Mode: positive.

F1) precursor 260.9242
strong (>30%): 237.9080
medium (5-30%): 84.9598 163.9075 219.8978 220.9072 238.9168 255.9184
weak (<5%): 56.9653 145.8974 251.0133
Likely inorganic or metal-containing ion. (p = 0.80). RT 14.7 min.

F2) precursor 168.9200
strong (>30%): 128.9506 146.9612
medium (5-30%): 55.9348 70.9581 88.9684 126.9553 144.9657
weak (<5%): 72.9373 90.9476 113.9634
Likely inorganic or metal-containing ion. (p = 0.65). RT 14.8 min.

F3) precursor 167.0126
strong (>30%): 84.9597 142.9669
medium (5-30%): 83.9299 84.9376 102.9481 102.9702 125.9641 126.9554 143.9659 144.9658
Likely inorganic or metal-containing ion. (p = 0.80). RT 15.0 min.

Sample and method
Mass spectrometer: Q Exactive
Method: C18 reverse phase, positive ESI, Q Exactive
Run type: blank
Title: ABX 3D Mouse Plates 17-21
